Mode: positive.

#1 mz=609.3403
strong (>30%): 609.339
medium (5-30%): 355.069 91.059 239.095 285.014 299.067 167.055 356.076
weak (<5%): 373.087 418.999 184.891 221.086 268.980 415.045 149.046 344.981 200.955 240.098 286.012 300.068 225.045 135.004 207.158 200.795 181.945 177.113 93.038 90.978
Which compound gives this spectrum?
Likely siloxane background ion. Confidence 0.95. Eluted at 303 s.

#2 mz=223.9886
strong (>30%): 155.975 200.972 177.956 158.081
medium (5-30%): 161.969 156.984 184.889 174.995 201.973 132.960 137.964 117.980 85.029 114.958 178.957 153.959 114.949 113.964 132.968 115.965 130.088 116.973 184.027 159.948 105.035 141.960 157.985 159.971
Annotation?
Likely inorganic or metal-containing ion. Confidence 0.80. Eluted at 303 s.

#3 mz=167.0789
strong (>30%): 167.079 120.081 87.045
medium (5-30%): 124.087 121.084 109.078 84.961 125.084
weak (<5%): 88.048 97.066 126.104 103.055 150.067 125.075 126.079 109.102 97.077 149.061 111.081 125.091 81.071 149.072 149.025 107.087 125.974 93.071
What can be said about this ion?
By mass alone: 87.045 C4H7O2+. Eluted at 304 s.

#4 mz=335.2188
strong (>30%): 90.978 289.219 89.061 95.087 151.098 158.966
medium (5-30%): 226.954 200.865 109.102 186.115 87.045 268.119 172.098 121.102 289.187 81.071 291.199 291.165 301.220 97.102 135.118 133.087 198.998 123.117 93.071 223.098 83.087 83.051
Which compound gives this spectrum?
By mass alone: 151.098 C7H11N4+, 123.117 C9H15+. Eluted at 304 s.

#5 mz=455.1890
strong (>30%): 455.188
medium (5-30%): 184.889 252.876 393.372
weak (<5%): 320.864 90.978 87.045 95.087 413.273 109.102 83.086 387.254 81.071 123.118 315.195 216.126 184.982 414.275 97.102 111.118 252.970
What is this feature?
Ion formula probably C20H32NaO10+. This ion alone may not settle the call. Eluted at 306 s.

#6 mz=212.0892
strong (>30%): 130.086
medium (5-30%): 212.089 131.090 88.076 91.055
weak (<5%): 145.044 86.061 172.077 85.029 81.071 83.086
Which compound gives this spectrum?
C8H15NNaO4+; most likely C8H15NO4 as [M+Na]+. No structure assigned. Class: Carboxylic acids and derivatives. This ion alone may not settle the call. Confidence 0.80. Eluted at 307 s.

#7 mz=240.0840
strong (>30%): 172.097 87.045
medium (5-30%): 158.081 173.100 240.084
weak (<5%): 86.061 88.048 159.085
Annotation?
By mass alone: 172.097 C8H14NO3+, 158.081 C7H12NO3+, 87.045 C4H7O2+. Ranked ion formulas (unconfirmed): C9H15NNaO5+ (score 0.31, explains 80%). Eluted at 307 s.

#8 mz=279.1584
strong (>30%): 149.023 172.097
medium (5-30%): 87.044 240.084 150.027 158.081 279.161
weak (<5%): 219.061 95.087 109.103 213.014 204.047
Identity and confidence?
Fragment formulas: 149.023 C8H5O3+, 87.044 C4H7O2+. C16H23O4+; most likely C16H22O4 as [M+H]+. No structure assigned. Confidence 0.76. Eluted at 308 s.
Chance of each structure for C16H22O4 [M+H]+: Dibutyl phthalate, CCCCOC(=O)c1ccccc1C(=O)OCCCC, p=26%; Diisobutyl phthalate, CC(C)COC(=O)c1ccccc1C(=O)OCC(C)C, p=3%; other, p=71%

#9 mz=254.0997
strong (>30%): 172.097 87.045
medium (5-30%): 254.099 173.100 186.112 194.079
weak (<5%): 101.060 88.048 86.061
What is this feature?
[M+Na]+ of C10H17NO5; best candidate, uncertain: 2-[acetyl(2-acetyloxyethyl)amino]ethyl acetate, CC(=O)OCCN(CCOC(C)=O)C(C)=O. Confidence 0.65. Eluted at 309 s.
Chance of each structure for C10H17NO5 [M+Na]+: 2-[acetyl(2-acetyloxyethyl)amino]ethyl acetate, CC(=O)OCCN(CCOC(C)=O)C(C)=O, p=65%; other, p=35%

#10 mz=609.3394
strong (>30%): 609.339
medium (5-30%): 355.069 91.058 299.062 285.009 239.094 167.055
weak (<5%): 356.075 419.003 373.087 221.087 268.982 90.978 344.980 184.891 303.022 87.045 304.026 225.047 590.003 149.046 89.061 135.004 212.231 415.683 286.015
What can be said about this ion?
Likely siloxane background ion. Confidence 0.95. Eluted at 309 s.

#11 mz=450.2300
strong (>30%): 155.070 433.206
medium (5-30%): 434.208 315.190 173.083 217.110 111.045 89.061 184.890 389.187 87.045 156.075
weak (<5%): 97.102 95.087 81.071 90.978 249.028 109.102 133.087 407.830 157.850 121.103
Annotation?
By mass alone: 155.070 C8H11O3+. Ranked ion formulas (unconfirmed): C23H34FN3O3P+ (score 0.96, explains 50%). The first would be C23H33FN3O3P as [M+H]+. Eluted at 310 s.

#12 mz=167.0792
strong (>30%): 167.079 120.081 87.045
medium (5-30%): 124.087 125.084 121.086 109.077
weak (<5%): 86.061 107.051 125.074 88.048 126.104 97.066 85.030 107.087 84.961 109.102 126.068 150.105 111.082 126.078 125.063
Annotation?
By mass alone: 87.045 C4H7O2+. Eluted at 311 s.

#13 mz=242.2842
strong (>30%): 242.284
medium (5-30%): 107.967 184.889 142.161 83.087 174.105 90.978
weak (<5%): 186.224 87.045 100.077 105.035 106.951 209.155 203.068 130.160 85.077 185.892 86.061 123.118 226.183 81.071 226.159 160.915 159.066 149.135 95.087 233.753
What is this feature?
Ion formula probably C16H36N+. Eluted at 312 s.

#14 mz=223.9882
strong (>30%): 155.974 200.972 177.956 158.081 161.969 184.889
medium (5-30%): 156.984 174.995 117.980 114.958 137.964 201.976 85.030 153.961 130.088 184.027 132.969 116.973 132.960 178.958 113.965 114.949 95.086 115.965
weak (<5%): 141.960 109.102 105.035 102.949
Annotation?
Likely inorganic or metal-containing ion. Confidence 0.80. Eluted at 312 s.

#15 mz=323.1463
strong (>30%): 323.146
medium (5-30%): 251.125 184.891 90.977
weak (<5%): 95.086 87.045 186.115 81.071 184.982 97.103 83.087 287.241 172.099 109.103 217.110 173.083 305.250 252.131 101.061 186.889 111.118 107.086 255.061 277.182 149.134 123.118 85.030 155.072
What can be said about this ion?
Ion formula probably C15H24NaO6+. This scan alone may not settle the call. Eluted at 312 s.

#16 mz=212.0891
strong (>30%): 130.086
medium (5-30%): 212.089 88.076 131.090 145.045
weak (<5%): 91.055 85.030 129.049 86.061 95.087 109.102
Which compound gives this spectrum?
C8H15NNaO4+; most likely C8H15NO4 as [M+Na]+. No structure assigned. This ion alone may not settle the call. Confidence 0.80. Eluted at 313 s.

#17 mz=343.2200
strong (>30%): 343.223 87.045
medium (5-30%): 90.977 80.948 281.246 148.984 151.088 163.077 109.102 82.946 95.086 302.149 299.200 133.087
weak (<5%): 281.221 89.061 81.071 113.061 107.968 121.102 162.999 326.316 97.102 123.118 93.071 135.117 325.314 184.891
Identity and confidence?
By mass alone: 135.117 C10H15+, 87.045 C4H7O2+. Eluted at 313 s.

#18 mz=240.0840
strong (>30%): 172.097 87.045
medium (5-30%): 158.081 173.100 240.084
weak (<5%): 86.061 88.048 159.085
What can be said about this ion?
By mass alone: 172.097 C8H14NO3+, 158.081 C7H12NO3+, 87.045 C4H7O2+. Ranked ion formulas (unconfirmed): C9H15NNaO5+ (score 0.24, explains 80%). Eluted at 313 s.

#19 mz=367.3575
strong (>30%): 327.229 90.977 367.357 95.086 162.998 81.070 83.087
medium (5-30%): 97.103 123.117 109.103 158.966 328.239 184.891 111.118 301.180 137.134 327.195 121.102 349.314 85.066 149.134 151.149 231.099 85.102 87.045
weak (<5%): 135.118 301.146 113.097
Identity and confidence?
By mass alone: 123.117 C9H15+, 95.086 C7H11+, 81.070 C6H9+. Eluted at 315 s.

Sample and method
MS platform: Q-Exactive
Preparation in this study: Methanol extracts of Rothia isolates analysed by non-targeted LC-MS/MS on a Q-Exactive.
Run type: medium control
Extract: methanol
Data set: Rothia Isolates
MassIVE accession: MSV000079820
